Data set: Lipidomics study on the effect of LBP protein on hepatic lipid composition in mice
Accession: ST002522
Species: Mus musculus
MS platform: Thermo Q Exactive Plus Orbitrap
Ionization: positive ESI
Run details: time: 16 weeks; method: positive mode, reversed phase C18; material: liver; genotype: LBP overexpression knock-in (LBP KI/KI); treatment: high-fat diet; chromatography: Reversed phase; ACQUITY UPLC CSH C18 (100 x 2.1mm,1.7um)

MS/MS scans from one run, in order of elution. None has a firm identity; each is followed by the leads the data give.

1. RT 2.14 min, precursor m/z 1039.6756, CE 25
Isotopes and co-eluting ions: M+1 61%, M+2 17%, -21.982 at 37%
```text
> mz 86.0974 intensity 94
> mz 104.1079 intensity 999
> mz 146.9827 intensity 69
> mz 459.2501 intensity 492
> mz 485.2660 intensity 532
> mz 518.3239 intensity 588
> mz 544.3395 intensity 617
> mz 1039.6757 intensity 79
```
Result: Likely the lipid LPC 18:2 (C26H50NO7P, [2M+H]+). Another ion of the same compound would help confirm this. Confidence 0.84.
Fragment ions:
m/z 86.0974 C5H12N+
m/z 104.1079 C5H14NO+
m/z 1039.6757 C52H101N2O14P2+ (precursor)

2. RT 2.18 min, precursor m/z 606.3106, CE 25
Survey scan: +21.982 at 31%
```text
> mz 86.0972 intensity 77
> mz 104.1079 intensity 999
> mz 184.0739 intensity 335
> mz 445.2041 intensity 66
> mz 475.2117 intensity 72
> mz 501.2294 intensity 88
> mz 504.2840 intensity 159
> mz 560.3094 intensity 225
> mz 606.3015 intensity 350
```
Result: Low-mass fragments fit 104.1079 C5H14NO+, 86.0972 C5H12N+. No confident formula. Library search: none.

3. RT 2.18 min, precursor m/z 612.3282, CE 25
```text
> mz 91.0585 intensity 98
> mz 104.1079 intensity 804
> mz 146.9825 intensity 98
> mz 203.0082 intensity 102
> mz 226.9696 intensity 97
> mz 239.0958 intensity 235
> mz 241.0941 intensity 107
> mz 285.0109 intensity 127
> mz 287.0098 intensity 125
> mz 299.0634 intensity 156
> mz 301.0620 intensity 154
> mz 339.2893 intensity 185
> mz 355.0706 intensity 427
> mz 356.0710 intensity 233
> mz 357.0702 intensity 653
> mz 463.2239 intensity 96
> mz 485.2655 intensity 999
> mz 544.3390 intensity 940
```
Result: Low-mass fragments fit 104.1079 C5H14NO+. No confident formula. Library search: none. The spectrum may be mixed.

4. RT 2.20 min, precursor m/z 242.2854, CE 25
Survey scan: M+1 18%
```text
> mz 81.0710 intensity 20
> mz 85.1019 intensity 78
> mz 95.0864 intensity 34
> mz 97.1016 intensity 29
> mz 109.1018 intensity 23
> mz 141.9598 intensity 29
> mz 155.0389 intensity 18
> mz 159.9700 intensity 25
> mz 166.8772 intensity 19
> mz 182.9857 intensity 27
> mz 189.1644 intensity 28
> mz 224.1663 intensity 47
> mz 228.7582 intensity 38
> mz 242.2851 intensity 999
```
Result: Ion formula C16H36N+; adduct and structure open.

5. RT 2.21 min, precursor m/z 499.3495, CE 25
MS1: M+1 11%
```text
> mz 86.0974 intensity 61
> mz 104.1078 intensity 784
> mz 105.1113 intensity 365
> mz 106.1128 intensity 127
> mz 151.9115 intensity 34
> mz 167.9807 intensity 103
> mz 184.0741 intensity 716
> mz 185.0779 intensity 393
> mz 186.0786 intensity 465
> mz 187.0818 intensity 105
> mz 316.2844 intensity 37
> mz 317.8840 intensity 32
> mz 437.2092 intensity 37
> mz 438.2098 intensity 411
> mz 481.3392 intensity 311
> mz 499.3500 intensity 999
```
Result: Losses from the precursor: H2O to 481.3392. Low-mass fragments fit 104.1078 C5H14NO+, 86.0974 C5H12N+. No confident formula. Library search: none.

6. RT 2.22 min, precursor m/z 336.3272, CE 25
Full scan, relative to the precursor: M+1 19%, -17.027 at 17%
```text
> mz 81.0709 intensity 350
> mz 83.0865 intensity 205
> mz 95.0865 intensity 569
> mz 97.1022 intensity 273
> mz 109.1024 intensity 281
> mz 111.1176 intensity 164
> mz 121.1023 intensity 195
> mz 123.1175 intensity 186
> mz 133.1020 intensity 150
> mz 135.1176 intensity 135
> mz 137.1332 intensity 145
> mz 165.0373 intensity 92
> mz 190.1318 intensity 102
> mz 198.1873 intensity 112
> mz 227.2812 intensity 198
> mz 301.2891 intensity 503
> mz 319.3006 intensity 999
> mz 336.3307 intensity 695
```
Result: Ion formula C22H42NO+; adduct and structure open. Confidence 0.99.
Fragment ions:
m/z 81.0709 C6H9+
m/z 83.0865 C6H11+
m/z 95.0865 C7H11+
m/z 97.1022 C7H13+
m/z 109.1024 C8H13+
m/z 111.1176 C8H15+
m/z 121.1023 C9H13+
m/z 123.1175 C9H15+
m/z 133.1020 C10H13+
m/z 135.1176 C10H15+
m/z 137.1332 C10H17+
m/z 198.1873 C12H24NO+
m/z 336.3307 C22H42NO+ (precursor)

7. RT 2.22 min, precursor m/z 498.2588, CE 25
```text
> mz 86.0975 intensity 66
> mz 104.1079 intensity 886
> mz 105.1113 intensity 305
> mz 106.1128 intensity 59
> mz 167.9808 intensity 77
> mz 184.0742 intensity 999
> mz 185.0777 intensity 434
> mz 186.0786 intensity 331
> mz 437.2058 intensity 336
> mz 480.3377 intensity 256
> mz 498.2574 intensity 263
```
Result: Low-mass fragments fit 104.1079 C5H14NO+, 86.0975 C5H12N+. No confident formula. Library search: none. The spectrum may be mixed.

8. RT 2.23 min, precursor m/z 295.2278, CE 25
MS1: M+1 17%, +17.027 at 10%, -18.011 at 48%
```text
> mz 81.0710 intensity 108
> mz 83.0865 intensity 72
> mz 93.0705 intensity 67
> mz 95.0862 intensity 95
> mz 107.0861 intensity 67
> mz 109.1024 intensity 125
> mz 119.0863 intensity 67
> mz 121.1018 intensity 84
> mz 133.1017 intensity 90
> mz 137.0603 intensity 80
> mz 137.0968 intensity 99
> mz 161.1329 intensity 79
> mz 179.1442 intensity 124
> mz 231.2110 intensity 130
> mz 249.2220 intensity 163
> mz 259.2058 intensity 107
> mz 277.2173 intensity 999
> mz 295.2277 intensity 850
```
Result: Likely formula C18H30O3 ([M+H]+, ion C18H31O3+).

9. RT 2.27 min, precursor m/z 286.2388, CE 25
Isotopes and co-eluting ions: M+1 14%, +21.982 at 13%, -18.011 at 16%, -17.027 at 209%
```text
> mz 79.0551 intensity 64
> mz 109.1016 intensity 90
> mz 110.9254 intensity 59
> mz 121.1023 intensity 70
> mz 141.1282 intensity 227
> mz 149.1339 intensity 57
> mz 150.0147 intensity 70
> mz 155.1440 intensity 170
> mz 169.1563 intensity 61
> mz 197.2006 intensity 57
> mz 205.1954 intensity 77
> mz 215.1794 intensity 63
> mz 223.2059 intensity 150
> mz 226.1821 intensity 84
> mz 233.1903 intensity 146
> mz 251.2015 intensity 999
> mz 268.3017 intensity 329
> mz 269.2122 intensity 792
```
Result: Likely formula C16H28O3 ([M+NH4]+, ion C16H32NO3+).

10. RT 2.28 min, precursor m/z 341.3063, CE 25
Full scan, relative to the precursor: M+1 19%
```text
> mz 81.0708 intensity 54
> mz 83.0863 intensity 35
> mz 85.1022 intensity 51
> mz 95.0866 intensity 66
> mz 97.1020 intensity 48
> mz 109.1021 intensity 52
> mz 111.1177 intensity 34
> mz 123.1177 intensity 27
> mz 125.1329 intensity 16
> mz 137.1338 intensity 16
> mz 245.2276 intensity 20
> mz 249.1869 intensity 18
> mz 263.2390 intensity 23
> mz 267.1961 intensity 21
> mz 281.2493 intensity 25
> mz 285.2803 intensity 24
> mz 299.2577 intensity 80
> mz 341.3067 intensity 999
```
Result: Ion formula C21H41O3+; adduct and structure open. Likely class: Glycerolipids. Confidence 1.00.
Fragment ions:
m/z 81.0708 C6H9+
m/z 83.0863 C6H11+
m/z 85.1022 C6H13+
m/z 95.0866 C7H11+
m/z 97.1020 C7H13+
m/z 109.1021 C8H13+
m/z 111.1177 C8H15+
m/z 123.1177 C9H15+
m/z 125.1329 C9H17+
m/z 137.1338 C10H17+
m/z 245.2276 C18H29+
m/z 263.2390 C18H31O+
m/z 281.2493 C18H33O2+
m/z 285.2803 C18H37O2+
m/z 341.3067 C21H41O3+ (precursor)

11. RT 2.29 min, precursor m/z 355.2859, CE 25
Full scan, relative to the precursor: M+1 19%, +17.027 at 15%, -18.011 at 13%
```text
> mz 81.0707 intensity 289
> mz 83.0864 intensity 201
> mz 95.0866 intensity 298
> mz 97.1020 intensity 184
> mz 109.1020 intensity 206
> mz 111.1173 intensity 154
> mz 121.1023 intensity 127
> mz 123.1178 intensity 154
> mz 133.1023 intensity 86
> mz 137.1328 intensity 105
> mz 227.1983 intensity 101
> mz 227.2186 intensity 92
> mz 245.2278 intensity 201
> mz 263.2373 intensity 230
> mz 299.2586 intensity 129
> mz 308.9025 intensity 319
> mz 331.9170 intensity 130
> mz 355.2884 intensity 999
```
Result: Ion formula C21H39O4+; adduct and structure open. May be an in-source fragment. Confidence 0.99.
Fragment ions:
m/z 81.0707 C6H9+
m/z 83.0864 C6H11+
m/z 95.0866 C7H11+
m/z 97.1020 C7H13+
m/z 109.1020 C8H13+
m/z 111.1173 C8H15+
m/z 121.1023 C9H13+
m/z 123.1178 C9H15+
m/z 133.1023 C10H13+
m/z 137.1328 C10H17+
m/z 245.2278 C18H29+
m/z 355.2884 C21H39O4+ (precursor)

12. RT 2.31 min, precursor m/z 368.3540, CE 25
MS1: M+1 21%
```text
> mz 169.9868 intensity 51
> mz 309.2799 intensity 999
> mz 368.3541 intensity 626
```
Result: Ion formula C23H46NO2+; adduct and structure open.

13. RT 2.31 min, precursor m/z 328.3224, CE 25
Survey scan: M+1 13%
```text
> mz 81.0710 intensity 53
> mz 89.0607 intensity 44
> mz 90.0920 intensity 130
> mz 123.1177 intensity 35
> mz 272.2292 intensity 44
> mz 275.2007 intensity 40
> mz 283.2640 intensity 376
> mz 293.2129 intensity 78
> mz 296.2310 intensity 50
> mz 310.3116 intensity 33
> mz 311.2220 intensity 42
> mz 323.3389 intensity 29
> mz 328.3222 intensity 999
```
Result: Best ion formula, uncertain: C20H42NO2+. The call may need more than this one scan.

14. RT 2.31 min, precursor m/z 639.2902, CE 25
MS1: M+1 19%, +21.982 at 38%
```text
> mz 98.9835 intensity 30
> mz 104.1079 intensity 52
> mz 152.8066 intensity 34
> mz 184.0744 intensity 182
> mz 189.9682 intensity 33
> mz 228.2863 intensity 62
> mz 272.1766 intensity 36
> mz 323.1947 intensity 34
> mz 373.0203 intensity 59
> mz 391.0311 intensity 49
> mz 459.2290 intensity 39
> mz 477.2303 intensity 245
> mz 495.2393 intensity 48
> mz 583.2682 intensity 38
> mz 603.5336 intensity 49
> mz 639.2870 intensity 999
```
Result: Losses from the precursor: C6H12O6 to 459.2290. Low-mass fragments fit 104.1079 C5H14NO+. No confident formula. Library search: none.

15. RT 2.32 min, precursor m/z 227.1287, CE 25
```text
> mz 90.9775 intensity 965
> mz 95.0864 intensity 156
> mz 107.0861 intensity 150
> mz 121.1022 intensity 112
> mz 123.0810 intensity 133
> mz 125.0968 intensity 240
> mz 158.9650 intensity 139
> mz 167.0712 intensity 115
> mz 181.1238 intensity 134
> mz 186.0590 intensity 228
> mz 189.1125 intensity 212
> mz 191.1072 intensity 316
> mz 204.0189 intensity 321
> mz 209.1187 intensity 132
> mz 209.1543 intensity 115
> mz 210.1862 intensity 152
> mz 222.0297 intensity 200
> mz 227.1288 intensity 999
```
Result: Likely formula C12H18O4 ([M+H]+, ion C12H19O4+). The spectrum may be mixed.

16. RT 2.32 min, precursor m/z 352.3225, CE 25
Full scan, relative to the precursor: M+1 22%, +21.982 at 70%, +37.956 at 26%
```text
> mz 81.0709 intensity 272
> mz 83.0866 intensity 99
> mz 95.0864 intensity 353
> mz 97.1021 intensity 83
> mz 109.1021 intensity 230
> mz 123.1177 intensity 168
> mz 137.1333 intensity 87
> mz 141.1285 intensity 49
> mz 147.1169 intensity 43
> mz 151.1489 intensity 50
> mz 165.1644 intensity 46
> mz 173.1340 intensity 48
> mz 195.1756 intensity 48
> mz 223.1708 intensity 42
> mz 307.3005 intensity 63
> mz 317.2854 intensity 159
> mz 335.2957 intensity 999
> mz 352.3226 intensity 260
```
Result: Ion formula C22H42NO2+; adduct and structure open. Confidence 0.99.
Fragment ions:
m/z 81.0709 C6H9+
m/z 83.0866 C6H11+
m/z 95.0864 C7H11+
m/z 97.1021 C7H13+
m/z 109.1021 C8H13+
m/z 123.1177 C9H15+
m/z 137.1333 C10H17+
m/z 141.1285 C9H17O+
m/z 151.1489 C11H19+
m/z 165.1644 C12H21+
m/z 173.1340 C13H17+
m/z 195.1756 C13H23O+
m/z 223.1708 C14H23O2+
m/z 317.2854 C22H37O+
m/z 352.3226 C22H42NO2+ (precursor)

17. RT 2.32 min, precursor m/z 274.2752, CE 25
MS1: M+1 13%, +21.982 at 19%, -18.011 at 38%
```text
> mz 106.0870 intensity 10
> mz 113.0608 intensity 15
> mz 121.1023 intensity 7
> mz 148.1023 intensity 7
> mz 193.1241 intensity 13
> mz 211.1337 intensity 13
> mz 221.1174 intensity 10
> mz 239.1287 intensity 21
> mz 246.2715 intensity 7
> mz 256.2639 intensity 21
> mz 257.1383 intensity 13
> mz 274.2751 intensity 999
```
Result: Ion formula C16H36NO2+; adduct and structure open.

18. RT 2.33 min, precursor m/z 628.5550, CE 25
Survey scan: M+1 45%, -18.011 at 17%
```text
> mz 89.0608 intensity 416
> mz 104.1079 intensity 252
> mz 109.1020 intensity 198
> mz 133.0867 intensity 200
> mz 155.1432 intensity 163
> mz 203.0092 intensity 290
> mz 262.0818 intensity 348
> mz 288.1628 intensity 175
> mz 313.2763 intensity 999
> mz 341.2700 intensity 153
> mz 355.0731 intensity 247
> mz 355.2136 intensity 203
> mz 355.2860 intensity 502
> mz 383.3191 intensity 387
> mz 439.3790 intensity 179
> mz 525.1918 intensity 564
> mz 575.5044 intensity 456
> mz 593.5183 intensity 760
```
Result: Best ion formula, uncertain: C37H74NO6+. Confidence 0.85.
Fragment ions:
m/z 109.1020 C8H13+
m/z 313.2763 C19H37O3+
m/z 341.2700 C20H37O4+
m/z 355.2860 C21H39O4+
m/z 383.3191 C23H43O4+
m/z 593.5183 C37H69O5+

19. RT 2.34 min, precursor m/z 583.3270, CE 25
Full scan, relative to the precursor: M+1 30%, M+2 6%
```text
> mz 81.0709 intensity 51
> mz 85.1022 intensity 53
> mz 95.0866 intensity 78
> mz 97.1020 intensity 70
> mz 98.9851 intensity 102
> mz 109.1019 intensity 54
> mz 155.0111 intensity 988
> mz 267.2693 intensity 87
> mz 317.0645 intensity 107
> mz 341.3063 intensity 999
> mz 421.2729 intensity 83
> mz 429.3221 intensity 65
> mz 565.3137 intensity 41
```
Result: Best ion formula, uncertain: C27H52O11P+. Confidence 0.88.
Fragment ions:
m/z 81.0709 C6H9+
m/z 85.1022 C6H13+
m/z 95.0866 C7H11+
m/z 97.1020 C7H13+
m/z 98.9851 H4O4P+
m/z 109.1019 C8H13+
m/z 155.0111 C3H8O5P+
m/z 317.0645 C9H18O10P+

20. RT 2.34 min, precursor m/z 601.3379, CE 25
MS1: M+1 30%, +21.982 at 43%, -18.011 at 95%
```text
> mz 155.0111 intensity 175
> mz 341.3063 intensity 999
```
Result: Ion formula C27H54O12P+; adduct and structure open.

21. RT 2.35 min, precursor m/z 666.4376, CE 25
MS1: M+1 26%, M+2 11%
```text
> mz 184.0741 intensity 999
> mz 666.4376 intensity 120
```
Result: Likely the lipid PC 25:1;O2 (C33H64NO10P, [M+H]+). Confidence 0.82.
Fragment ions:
m/z 184.0741 C5H15NO4P+
m/z 666.4376 C33H65NO10P+ (precursor)

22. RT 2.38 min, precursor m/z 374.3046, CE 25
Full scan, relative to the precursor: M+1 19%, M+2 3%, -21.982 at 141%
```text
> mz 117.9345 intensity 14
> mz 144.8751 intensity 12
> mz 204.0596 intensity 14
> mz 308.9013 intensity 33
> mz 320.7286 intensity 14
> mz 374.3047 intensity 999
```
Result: Ion formula C22H41NNaO2+; adduct and structure open. Another ion of the same compound would help confirm this.

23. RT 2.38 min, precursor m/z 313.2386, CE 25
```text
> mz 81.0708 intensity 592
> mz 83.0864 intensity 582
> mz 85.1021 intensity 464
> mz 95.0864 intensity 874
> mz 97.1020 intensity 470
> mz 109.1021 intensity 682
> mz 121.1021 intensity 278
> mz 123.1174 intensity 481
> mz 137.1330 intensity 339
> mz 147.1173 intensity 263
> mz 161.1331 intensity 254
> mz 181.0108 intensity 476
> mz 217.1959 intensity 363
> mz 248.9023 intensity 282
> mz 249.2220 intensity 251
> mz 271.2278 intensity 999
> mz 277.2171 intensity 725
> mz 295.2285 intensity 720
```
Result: Ion formula C18H33O4+; adduct and structure open. Confidence 0.97. The spectrum may be mixed.
Fragment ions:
m/z 81.0708 C6H9+
m/z 83.0864 C6H11+
m/z 85.1021 C6H13+
m/z 95.0864 C7H11+
m/z 97.1020 C7H13+
m/z 109.1021 C8H13+
m/z 121.1021 C9H13+
m/z 123.1174 C9H15+
m/z 137.1330 C10H17+
m/z 147.1173 C11H15+
m/z 161.1331 C12H17+
m/z 217.1959 C16H25+
m/z 295.2285 C18H31O3+

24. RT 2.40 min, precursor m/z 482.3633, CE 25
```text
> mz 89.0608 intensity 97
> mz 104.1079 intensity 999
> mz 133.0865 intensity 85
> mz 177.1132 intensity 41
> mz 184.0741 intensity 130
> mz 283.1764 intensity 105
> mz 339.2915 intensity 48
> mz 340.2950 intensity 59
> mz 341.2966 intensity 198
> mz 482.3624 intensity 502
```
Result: Tentatively the lipid LPC O-16:0 (C24H52NO6P, [M+H]+). Confidence 0.66. The spectrum may be mixed.
Fragment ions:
m/z 104.1079 C5H14NO+
m/z 184.0741 C5H15NO4P+
m/z 339.2915 C21H39O3+
m/z 482.3624 C24H53NO6P+ (precursor)

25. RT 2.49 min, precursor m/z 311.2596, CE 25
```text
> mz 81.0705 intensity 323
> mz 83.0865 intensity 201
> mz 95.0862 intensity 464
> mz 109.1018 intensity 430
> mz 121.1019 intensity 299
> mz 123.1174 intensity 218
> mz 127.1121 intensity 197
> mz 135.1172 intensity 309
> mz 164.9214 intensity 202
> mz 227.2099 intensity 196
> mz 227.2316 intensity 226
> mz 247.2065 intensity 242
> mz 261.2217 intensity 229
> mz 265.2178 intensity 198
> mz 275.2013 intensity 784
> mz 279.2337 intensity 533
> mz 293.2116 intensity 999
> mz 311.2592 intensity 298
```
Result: Best ion formula, uncertain: C19H35O3+. The call may need more than this one scan. Confidence 0.74. The spectrum may be mixed.
Fragment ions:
m/z 81.0705 C6H9+
m/z 83.0865 C6H11+
m/z 95.0862 C7H11+
m/z 109.1018 C8H13+
m/z 121.1019 C9H13+
m/z 123.1174 C9H15+
m/z 127.1121 C8H15O+
m/z 135.1172 C10H15+
m/z 265.2178 C17H29O2+
m/z 279.2337 C18H31O2+
m/z 311.2592 C19H35O3+ (precursor)
